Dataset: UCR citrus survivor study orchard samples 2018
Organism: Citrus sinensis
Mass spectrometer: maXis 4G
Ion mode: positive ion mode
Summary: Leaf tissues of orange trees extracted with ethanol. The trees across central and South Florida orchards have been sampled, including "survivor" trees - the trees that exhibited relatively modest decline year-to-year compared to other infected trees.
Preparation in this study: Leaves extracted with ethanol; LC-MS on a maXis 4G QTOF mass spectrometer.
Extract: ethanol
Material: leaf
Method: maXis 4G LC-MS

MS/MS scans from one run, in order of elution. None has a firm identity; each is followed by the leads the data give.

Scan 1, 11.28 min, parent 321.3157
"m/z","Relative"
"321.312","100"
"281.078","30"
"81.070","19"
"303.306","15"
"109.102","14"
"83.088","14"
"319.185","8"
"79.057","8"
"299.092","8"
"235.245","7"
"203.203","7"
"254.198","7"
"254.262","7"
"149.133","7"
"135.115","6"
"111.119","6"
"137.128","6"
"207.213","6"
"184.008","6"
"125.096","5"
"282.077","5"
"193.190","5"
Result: Fragments with one fitting formula: 125.096 C8H13O+, 81.070 C6H9+. Formula: undetermined. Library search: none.

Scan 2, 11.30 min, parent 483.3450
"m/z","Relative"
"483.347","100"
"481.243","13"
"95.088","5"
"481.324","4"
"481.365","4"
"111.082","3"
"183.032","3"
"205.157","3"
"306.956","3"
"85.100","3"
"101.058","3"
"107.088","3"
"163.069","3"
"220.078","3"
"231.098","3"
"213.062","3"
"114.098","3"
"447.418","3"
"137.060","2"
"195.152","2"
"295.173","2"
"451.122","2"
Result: Tentative composition C29H48NaO4+. This scan alone may not settle the call.

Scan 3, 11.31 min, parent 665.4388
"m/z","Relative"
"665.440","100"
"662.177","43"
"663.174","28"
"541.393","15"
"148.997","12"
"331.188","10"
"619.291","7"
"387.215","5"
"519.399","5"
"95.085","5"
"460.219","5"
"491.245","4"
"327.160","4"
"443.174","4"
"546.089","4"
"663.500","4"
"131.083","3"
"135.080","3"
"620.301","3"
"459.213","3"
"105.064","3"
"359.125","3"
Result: Fragments with one fitting formula: 135.080 C9H11O+, 95.085 C7H11+. Formula: undetermined. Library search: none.

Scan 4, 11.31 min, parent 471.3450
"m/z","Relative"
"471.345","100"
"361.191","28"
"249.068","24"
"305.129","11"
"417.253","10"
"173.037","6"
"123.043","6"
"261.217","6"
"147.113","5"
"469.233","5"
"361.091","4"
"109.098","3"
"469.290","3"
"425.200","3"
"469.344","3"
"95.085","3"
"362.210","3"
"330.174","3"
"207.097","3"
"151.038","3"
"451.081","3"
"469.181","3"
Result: Tentative composition C30H47O4+. This scan alone may not settle the call.

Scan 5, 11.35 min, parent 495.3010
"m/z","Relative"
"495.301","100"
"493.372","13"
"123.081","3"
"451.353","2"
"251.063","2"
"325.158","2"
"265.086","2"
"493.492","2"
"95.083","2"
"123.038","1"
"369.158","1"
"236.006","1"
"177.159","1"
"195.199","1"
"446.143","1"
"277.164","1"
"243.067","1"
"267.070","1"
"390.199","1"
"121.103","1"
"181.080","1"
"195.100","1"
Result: The ion is C29H45NaO3P+. Another ion of the same compound would help confirm this.

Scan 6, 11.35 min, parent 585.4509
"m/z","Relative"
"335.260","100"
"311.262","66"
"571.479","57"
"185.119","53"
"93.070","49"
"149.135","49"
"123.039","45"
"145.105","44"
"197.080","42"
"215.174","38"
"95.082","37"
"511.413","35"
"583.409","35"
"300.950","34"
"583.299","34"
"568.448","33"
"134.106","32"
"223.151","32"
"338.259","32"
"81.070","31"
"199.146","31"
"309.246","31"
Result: The ion is C37H61O5+. This scan alone may not settle the call. Some main peaks are unassigned, so the spectrum may be mixed.

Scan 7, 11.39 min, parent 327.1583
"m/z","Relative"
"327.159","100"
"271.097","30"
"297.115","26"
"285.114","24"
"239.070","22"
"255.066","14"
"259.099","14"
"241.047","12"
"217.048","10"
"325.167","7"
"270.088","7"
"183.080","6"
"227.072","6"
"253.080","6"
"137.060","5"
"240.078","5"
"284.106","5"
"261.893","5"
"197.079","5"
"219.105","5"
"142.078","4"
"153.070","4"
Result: The ion is C20H23O4+. This scan alone may not settle the call.

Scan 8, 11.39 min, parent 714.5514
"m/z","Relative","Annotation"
"262.252","100","C18H32N+"
"696.543","51",""
"534.488","45","C34H64NO3+ (loss of C6H12O6)"
"697.549","23",""
"535.489","22",""
"554.510","21",""
"280.263","19","C18H34NO+"
"263.255","18",""
"516.483","13",""
"256.267","10",""
"264.262","9",""
"555.518","9",""
"119.087","8",""
"517.482","8","C31H65O5+ (loss of C9H11NO4)"
"251.258","6",""
"711.349","6",""
"587.448","6",""
"536.503","6","C34H66NO3+ (loss of C6H10O6)"
"643.291","6",""
"233.227","5","C17H29+"
"537.500","4",""
"250.261","4",""
Result: A weak lead: HexCer 34:2;O3, C40H75NO9, [M+H]+.

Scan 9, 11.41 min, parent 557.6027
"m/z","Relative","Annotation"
"557.604","100","precursor"
"95.086","98","C7H11+"
"109.101","94","C8H13+"
"111.116","73","C8H15+"
"81.070","57","C6H9+"
"97.101","53","C7H13+"
"125.133","47","C9H17+"
"137.132","40","C10H17+"
"83.086","34","C6H11+"
"123.118","31",""
"179.181","28",""
"139.146","22",""
"85.101","22","C6H13+"
"151.146","20",""
"99.116","20","C7H15+"
"165.166","19",""
"361.382","16","C26H49+ (loss of C14H28)"
"193.195","15","C14H25+"
"113.132","15","C8H17+"
"235.243","15",""
"127.149","14",""
"291.309","13",""
Result: Tentative composition C40H77+.

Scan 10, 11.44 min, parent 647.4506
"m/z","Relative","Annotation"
"647.451","100","precursor"
"335.185","21","C19H27O5+"
"391.207","11",""
"519.406","10","C32H55O5+ (loss of C4H9NaO3)"
"336.187","7",""
"81.071","3","C6H9+"
"520.410","3",""
"392.216","3","C20H33NaO6+•"
"645.466","2",""
"313.271","2",""
"95.085","2","C7H11+"
"645.521","1",""
"109.096","1",""
"335.254","1",""
"249.188","1",""
"223.097","1",""
"521.419","1",""
"186.131","1",""
"137.134","1",""
"183.048","1",""
"179.144","1",""
"357.114","1",""
Result: C36H64NaO8+; most likely C36H64O8 as [M+Na]+. No structure assigned.

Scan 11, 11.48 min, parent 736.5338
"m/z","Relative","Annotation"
"736.535","100","precursor"
"482.308","1","C24H45NNaO7+"
"320.259","1","C20H34NO2+"
"572.524","1","C34H70NO5+ (loss of C6H5NaO4)"
"185.042","1","C6H10NaO5+"
"573.532","1",""
"734.020","1",""
"321.257","1","C24H33+"
Result: Tentative composition C40H75NNaO9+. This scan alone may not settle the call.

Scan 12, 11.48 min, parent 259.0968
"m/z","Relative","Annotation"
"259.097","100","precursor"
"229.050","29","C13H9O4+ (loss of C2H6)"
"189.055","11","C11H9O3+ (loss of C4H6O)"
"205.050","8","C11H9O4+ (loss of C4H6)"
"201.054","8","C12H9O3+ (loss of C3H6O)"
"227.068","7",""
"217.048","6",""
"161.059","5","C10H9O2+ (loss of C5H6O2)"
"244.071","5",""
"243.067","5",""
"203.071","4","C12H11O3+ (loss of C3H4O)"
"171.080","4","C12H11O+ (loss of C3H4O3)"
"230.049","3",""
"185.059","3","C12H9O2+ (loss of C3H6O2)"
"203.033","3","C11H7O4+ (loss of C4H8)"
"213.054","3","C13H9O3+ (loss of C2H6O)"
"202.027","2",""
"217.089","2",""
"226.062","2",""
"245.075","2",""
"218.049","2",""
"220.069","2",""
Result: C15H15O4+; most likely C15H14O4 as [M+H]+. No structure assigned.
Structure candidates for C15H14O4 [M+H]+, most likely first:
0.24 Xanthoxyletin, COc1c2c(cc3oc(=O)ccc13)OC(C)(C)C=C2
0.07 5-Methoxyseselin, COc1cc2c(c3oc(=O)ccc13)C=CC(C)(C)O2
0.69 something else

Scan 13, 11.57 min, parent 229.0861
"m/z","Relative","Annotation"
"229.086","100","precursor"
"213.054","14","C13H9O3+ (loss of CH4)"
"175.039","9","C10H7O3+ (loss of C4H6)"
"214.063","7","C13H10O3+•"
"185.059","6",""
"211.078","4",""
"187.036","4",""
"159.046","3",""
"215.065","3",""
"201.054","2","C12H9O3+ (loss of C2H4)"
"147.042","2",""
"199.039","2","C12H7O3+ (loss of C2H6)"
"173.059","2","C11H9O2+ (loss of C3H4O)"
"129.069","2",""
"169.065","2","C12H9O+ (loss of C2H4O2)"
"171.041","2",""
"155.084","1",""
"188.039","1",""
"170.071","1",""
"173.096","1","C12H13O+ (loss of C2O2)"
"186.066","1",""
"183.081","1","C13H11O+ (loss of CH2O2)"
Result: Tentative composition C14H13O3+. Possibly formed in the source.

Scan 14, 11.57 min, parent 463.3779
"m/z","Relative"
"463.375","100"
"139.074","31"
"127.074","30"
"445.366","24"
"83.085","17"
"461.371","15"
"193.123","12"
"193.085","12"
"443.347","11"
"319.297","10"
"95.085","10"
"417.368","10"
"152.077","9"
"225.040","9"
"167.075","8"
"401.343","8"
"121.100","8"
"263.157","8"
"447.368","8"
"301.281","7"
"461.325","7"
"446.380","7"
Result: Mass differences fit H2O to 445.366. Fragments with one fitting formula: 95.085 C7H11+, 83.085 C6H11+. Formula: undetermined. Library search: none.

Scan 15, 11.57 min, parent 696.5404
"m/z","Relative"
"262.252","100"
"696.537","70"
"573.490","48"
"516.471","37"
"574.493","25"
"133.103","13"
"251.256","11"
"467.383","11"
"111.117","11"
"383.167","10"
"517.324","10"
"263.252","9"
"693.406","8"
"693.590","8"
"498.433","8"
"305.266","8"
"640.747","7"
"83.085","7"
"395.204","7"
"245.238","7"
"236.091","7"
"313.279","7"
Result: Tentative composition C40H74NO8+.
